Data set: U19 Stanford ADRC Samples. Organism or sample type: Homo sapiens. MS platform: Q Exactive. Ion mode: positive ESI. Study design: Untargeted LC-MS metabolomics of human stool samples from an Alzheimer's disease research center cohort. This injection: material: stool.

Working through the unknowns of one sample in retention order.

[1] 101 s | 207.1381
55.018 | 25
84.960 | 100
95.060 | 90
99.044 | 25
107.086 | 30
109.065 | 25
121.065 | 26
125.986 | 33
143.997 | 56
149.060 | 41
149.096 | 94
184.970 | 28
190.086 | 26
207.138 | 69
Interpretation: Tentative composition C13H19O2+.

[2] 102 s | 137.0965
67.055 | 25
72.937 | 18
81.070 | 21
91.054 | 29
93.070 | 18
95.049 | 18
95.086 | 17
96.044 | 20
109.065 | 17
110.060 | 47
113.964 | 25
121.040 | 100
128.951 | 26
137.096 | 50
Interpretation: Tentative composition C9H13O+.

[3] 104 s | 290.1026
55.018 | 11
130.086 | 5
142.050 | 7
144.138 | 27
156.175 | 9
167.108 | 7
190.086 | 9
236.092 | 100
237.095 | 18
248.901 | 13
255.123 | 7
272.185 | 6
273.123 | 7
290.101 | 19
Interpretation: Tentative composition C15H16NO5+. A better scan would help confirm this.
Annotated peaks: 290.101 C15H16NO5+ precursor; 236.092 C12H14NO4+ (C3H2O lost); 190.086 C11H12NO2+; 142.050 C6H8NO3+; 55.018 C3H3O+

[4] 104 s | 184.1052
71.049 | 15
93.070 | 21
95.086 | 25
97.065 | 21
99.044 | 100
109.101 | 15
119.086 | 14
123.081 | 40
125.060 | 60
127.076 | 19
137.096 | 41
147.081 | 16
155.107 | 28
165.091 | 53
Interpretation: C10H15O3+; most likely C10H14O3 as [M+H]+. No structure assigned. What was isolated is the M+1 isotope of that ion.

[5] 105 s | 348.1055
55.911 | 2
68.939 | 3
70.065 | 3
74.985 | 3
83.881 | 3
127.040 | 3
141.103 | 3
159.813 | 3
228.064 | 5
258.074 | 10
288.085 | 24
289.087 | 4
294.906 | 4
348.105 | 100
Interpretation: Tentative composition C15H19NNaO7+.
Annotated peaks: 348.105 C15H19NNaO7+ precursor; 288.085 C13H15NNaO5+ (C2H4O2 lost); 258.074 C12H13NNaO4+ (C3H6O3 lost); 228.064 C11H11NNaO3+; 127.040 C6H7O3+; 70.065 C4H8N+

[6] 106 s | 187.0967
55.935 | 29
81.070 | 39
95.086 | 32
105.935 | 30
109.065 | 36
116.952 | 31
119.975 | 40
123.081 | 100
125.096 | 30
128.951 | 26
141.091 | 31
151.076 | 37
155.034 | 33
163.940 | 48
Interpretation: Precursor loses 2 H2O to 151.076, CH2O2 to 141.091, CH2O2 + H2O to 123.081. Small ions: 141.091 C8H13O2+, 125.096 C8H13O+, 123.081 C8H11O+, 109.065 C7H9O+, 95.086 C7H11+, 81.070 C6H9+.

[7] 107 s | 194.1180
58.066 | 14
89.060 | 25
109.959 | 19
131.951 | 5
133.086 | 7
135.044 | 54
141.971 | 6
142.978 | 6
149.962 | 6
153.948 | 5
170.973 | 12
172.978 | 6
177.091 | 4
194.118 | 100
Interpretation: Tentative composition C11H16NO2+.
Ranked candidates for C11H16NO2 [M]+: (4-carboxyphenyl)methyl-trimethylazanium, C[N+](C)(C)Cc1ccc(C(=O)O)cc1, p=0.26; (3-carboxyphenyl)methyl-trimethylazanium, C[N+](C)(C)Cc1cccc(C(=O)O)c1, p=0.03; something else, p=0.71
Annotated peaks: 194.118 C11H16NO2+ precursor; 177.091 C11H13O2+ (NH3 lost); 135.044 C8H7O2+ (C3H9N lost); 58.066 C3H8N+

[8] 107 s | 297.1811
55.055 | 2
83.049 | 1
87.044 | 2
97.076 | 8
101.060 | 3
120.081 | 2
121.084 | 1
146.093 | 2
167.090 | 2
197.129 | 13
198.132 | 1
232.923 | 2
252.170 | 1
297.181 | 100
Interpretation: Tentative composition C15H25N2O4+.
Annotated peaks: 297.181 C15H25N2O4+ precursor; 197.129 C10H17N2O2+; 120.081 C8H10N+; 101.060 C5H9O2+; 97.076 C5H9N2+; 87.044 C4H7O2+; 83.049 C5H7O+; 55.055 C4H7+

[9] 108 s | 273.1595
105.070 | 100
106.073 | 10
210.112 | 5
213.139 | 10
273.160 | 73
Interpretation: Tentative composition C16H21N2O2+. A better scan would help confirm this.
Annotated peaks: 273.160 C16H21N2O2+ precursor; 213.139 C14H17N2+ (C2H4O2 lost); 105.070 C8H9+

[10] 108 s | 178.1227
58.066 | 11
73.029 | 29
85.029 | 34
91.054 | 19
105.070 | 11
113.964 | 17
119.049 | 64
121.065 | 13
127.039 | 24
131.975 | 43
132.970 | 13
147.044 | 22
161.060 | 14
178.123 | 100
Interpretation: Precursor loses C3H9N to 119.049. Small ions: 121.065 C8H9O+, 105.070 C8H9+, 91.054 C7H7+, 58.066 C3H8N+. Commonly read as 91.054 (benzyl or tropylium), though other structures fit.

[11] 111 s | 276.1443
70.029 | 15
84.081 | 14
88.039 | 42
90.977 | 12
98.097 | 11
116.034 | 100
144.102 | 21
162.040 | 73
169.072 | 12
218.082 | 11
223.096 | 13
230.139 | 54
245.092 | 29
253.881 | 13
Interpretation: Tentative composition C12H22NO6+. A better scan would help confirm this.
Annotated peaks: 230.139 C11H20NO4+ (CH2O2 lost); 223.096 C12H15O4+ (2 H2O + NH3 lost); 162.040 C5H8NO5+; 144.102 C7H14NO2+; 116.034 C4H6NO3+; 98.097 C6H12N+; 88.039 C3H6NO2+; 84.081 C5H10N+; 70.029 C3H4NO+

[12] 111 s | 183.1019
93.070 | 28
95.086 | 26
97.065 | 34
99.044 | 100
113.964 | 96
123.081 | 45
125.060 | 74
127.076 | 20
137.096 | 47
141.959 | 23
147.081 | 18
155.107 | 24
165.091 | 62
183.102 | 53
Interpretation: C10H15O3+; most likely C10H14O3 as [M+H]+. No structure assigned.
Annotated peaks: 183.102 C10H15O3+ precursor; 165.091 C10H13O2+ (H2O lost); 155.107 C9H15O2+ (CO lost); 147.081 C10H11O+ (2 H2O lost); 137.096 C9H13O+ (CH2O2 lost); 127.076 C7H11O2+ (C3H4O lost); 125.060 C7H9O2+ (C3H6O lost); 123.081 C8H11O+ (C2H4O2 lost); 99.044 C5H7O2+ (C5H8O lost); 97.065 C6H9O+ (C4H6O2 lost); 95.086 C7H11+ (C3H4O3 lost); 93.070 C7H9+ (C3H6O3 lost)

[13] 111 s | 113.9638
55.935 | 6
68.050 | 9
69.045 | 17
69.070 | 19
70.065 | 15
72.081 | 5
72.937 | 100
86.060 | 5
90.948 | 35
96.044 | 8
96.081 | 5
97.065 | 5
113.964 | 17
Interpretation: Reads as iron adduct ion (FeC2H4NO+).

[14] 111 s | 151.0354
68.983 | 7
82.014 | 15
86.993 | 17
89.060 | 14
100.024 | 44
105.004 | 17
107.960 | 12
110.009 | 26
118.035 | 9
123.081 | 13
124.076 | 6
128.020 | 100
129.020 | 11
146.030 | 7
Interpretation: Reads as magnesium adduct ion (MgC5H7N2O2+).

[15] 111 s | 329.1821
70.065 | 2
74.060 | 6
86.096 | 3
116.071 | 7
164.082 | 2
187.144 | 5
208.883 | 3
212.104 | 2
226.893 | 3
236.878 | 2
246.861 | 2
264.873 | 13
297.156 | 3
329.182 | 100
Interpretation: Tentative composition C14H25N4O5+. A better scan would help confirm this.
Ranked candidates for C14H24N4O5 [M+H]+: CC(N)C(=O)NC(C)C(=O)NC(C)C(=O)N1CCCC1C(=O)O, p=0.22; Asn-Val-Pro, CC(C)C(NC(=O)C(N)CC(N)=O)C(=O)N1CCCC1C(=O)O, p=0.05; something else, p=0.73
Annotated peaks: 329.182 C14H25N4O5+ precursor; 297.156 C13H21N4O4+ (CH4O lost); 212.104 C9H14N3O3+; 187.144 C9H19N2O2+; 164.082 C8H10N3O+; 116.071 C5H10NO2+; 86.096 C5H12N+; 74.060 C3H8NO+; 70.065 C4H8N+

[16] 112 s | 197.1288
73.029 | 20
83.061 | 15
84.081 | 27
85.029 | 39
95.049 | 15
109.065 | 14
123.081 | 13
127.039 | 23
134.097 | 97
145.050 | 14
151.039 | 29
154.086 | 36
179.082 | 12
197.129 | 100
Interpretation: Ranked ion formulas (unconfirmed): C10H17N2O2+ (score 0.70, explains 76%). Under C10H17N2O2+: main product ions: 154.086 C8H12NO2+, 134.097 C9H12N+, 123.081 C8H11O+, 109.065 C7H9O+, 95.049 C6H7O+, 85.029 C4H5O2+, 84.081 C5H10N+, 83.061 C4H7N2+, 73.029 C3H5O2+.

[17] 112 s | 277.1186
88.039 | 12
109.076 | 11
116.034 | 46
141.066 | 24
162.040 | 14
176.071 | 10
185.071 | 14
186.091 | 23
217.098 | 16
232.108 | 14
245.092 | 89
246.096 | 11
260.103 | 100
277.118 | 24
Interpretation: C14H17N2O4+; most likely C14H16N2O4 as [M+H]+. No structure assigned.
Annotated peaks: 277.118 C14H17N2O4+ precursor; 245.092 C13H13N2O3+ (CH4O lost); 217.098 C12H13N2O2+ (C2H4O2 lost); 186.091 C12H12NO+ (C2H5NO3 lost); 185.071 C11H9N2O+ (C3H8O3 lost); 176.071 C10H10NO2+; 141.066 C6H9N2O2+; 116.034 C4H6NO3+; 109.076 C6H9N2+; 88.039 C3H6NO2+

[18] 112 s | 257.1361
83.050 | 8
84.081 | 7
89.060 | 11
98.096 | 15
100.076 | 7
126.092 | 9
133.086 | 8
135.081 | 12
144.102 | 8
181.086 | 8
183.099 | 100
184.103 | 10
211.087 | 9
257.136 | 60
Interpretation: C11H22NaO5+; most likely C11H22O5 as [M+Na]+. No structure assigned. A better scan would help confirm this.
Annotated peaks: 257.136 C11H22NaO5+ precursor; 183.099 C8H16NaO3+ (C3H6O2 lost); 135.081 C9H11O+; 133.086 C6H13O3+; 89.060 C4H9O2+; 83.050 C5H7O+

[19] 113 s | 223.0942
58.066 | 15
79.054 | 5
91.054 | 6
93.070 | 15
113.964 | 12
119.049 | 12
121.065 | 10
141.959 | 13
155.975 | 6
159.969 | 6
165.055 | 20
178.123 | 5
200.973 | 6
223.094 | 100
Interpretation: C10H16NaO4+; most likely C10H16O4 as [M+Na]+. No structure assigned.

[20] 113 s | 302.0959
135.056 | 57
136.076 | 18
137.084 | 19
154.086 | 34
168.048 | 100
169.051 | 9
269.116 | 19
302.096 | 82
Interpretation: Tentatively Cc1c[nH]c(CSc2nc3ccc(O)cc3[nH]2)c(C)c1=O (C15H15N3O2S, [M+H]+).
Ranked candidates for C15H15N3O2S [M+H]+: Cc1c[nH]c(CSc2nc3ccc(O)cc3[nH]2)c(C)c1=O, p=0.58; COc1ccnc(CSc2nc3c(O)cccc3[nH]2)c1C (in silico), p=0.04; something else, p=0.38
Annotated peaks: 302.096 C15H16N3O2S+ precursor; 269.116 C15H15N3O2+•; 168.048 C8H10NOS+; 154.086 C8H12NO2+; 137.084 C8H11NO+•; 136.076 C8H10NO+; 135.056 C7H7N2O+

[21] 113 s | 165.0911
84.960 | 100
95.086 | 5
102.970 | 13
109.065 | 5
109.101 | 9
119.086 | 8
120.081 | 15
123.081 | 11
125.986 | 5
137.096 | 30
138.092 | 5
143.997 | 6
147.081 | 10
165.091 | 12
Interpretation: Precursor loses CO to 137.096, C2H2O to 123.081. Small ions: 137.096 C9H13O+, 123.081 C8H11O+, 120.081 C8H10N+, 119.086 C9H11+, 109.101 C8H13+, 95.086 C7H11+. Commonly read as 120.081 (phenylalanine immonium), though other structures fit.

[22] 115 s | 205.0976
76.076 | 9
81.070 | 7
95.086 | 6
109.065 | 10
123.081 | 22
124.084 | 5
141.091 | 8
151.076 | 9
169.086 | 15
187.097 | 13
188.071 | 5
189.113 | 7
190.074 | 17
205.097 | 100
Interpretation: C11H13N2O2+; most likely C11H12N2O2 as [M+H]+. No structure assigned.
Annotated peaks: 205.097 C11H13N2O2+ precursor; 190.074 C10H10N2O2+•; 188.071 C11H10NO2+ (NH3 lost); 151.076 C9H11O2+ (C2H2N2 lost); 123.081 C8H11O+ (C3H2N2O lost); 109.065 C7H9O+ (C4H4N2O lost); 95.086 C7H11+; 81.070 C6H9+

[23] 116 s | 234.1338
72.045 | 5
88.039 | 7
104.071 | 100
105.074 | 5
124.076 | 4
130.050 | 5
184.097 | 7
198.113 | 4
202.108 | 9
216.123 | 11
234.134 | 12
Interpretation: Tentatively Methyl pantothenate, COC(=O)CCNC(=O)C(O)C(C)(C)CO (C10H19NO5, [M+H]+).
Ranked candidates for C10H19NO5 [M+H]+: Methyl pantothenate, COC(=O)CCNC(=O)C(O)C(C)(C)CO, p=0.65; something else, p=0.35
Annotated peaks: 234.134 C10H20NO5+ precursor; 216.123 C10H18NO4+ (H2O lost); 202.108 C9H16NO4+ (CH4O lost); 198.113 C10H16NO3+ (2 H2O lost); 184.097 C9H14NO3+ (CH6O2 lost); 130.050 C5H8NO3+; 124.076 C7H10NO+; 104.071 C4H10NO2+; 88.039 C3H6NO2+; 72.045 C3H6NO+

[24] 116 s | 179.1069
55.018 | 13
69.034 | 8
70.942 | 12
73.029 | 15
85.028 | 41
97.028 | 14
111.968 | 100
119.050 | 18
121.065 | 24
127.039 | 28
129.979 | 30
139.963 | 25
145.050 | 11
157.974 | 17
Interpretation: Small ions: 121.065 C8H9O+, 97.028 C5H5O2+, 85.028 C4H5O2+, 73.029 C3H5O2+, 69.034 C4H5O+, 55.018 C3H3O+.

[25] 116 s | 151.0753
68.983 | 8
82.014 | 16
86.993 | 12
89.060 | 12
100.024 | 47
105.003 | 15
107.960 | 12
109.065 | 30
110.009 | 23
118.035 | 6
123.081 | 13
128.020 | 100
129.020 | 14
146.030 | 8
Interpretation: Composition C9H11O2+; not identified further. Some main peaks are unassigned, so the spectrum may be mixed.

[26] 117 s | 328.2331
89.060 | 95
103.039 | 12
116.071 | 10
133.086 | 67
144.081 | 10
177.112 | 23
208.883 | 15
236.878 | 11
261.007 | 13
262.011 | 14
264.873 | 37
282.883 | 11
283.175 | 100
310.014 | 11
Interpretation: Tentative composition C14H34NO7+.
Ranked candidates for C14H30O7 [M+NH4]+: CCOCCOCCOCCOCCOCCOCCO, p=0.27; CCC(O)COCCOCCOCCOCCOCCO, p=0.07; something else, p=0.66
Annotated peaks: 283.175 C12H27O7+ (C2H7N lost); 177.112 C8H17O4+; 133.086 C6H13O3+; 103.039 C4H7O3+; 89.060 C4H9O2+

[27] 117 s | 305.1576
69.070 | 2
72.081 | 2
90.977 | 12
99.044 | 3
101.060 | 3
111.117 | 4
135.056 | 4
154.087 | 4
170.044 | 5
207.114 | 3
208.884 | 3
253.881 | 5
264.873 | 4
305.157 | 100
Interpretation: Small ions: 154.087 C8H12NO2+, 111.117 C8H15+, 101.060 C5H9O2+, 99.044 C5H7O2+, 72.081 C4H10N+, 69.070 C5H9+.

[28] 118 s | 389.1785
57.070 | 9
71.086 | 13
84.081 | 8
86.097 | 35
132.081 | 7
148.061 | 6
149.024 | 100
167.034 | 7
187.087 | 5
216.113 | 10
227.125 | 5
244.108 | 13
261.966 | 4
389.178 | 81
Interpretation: Small ions: 148.061 C5H10NO4+, 132.081 C9H10N+, 86.097 C5H12N+, 84.081 C5H10N+, 71.086 C5H11+, 57.070 C4H9+. Commonly read as 86.097 (leucine or isoleucine immonium), though other structures fit.

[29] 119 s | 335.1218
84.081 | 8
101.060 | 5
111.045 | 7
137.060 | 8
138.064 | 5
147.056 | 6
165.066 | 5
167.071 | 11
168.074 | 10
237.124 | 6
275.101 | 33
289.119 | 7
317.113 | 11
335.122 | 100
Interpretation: Tentative composition C14H20N2NaO6+. A better scan would help confirm this.
Annotated peaks: 335.122 C14H20N2NaO6+ precursor; 275.101 C12H16N2NaO4+ (C2H4O2 lost); 237.124 C12H17N2O3+ (C2H3NaO3 lost); 167.071 C9H11O3+; 165.066 C8H9N2O2+; 147.056 C8H7N2O+; 137.060 C8H9O2+; 111.045 C6H7O2+; 101.060 C5H9O2+; 84.081 C5H10N+
